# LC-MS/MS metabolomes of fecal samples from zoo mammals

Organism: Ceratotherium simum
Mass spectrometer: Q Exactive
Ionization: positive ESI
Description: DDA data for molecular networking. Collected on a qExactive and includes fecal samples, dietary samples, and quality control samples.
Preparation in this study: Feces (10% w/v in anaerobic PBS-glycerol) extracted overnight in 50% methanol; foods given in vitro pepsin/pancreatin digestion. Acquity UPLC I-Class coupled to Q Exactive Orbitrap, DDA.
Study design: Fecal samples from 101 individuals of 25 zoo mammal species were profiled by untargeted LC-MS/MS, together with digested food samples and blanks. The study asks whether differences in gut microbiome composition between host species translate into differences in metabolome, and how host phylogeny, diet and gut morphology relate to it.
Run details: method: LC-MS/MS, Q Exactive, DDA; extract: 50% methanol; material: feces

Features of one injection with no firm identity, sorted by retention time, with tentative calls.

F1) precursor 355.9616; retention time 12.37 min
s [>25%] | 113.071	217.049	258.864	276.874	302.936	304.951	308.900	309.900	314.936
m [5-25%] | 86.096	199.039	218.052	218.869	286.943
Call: Likely inorganic or metal-containing ion. Estimated probability 0.80.

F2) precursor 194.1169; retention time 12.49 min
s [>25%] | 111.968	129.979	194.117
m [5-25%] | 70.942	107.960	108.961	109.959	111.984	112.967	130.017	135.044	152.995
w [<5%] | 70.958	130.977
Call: Best ion formula, uncertain: C11H16NO2+. Much of the strong signal is not assigned to this ion.

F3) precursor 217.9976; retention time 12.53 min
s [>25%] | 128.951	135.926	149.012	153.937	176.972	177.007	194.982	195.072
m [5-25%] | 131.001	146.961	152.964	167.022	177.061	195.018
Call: Likely inorganic or metal-containing ion. This scan alone may not settle the call. Estimated probability 0.78.

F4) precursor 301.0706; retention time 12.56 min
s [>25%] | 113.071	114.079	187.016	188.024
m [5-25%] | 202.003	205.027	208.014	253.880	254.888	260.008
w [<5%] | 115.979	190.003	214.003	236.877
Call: Tentative formulas, best first: C9H13N6O4S+ (score 0.10, explains 80%). By mass alone: 113.071 C5H9N2O+.

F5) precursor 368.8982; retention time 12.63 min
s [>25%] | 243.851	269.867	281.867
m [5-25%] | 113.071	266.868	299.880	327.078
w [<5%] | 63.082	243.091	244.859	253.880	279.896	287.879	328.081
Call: Likely inorganic or metal-containing ion. Estimated probability 0.80.

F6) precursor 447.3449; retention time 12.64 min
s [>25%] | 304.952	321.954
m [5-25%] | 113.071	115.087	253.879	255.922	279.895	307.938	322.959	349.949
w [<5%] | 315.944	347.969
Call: By mass alone: 115.087 C5H11N2O+, 113.071 C5H9N2O+.

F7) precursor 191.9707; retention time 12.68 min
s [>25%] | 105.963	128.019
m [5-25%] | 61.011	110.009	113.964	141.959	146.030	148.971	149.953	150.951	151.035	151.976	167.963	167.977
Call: Likely inorganic or metal-containing ion. Estimated probability 0.80.

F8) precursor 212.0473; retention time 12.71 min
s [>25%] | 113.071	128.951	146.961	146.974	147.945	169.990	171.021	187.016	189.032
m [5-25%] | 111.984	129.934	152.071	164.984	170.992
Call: Probably not a sample metabolite as such: iron adduct ion, FeC7H14N3O+. Estimated probability 0.94.
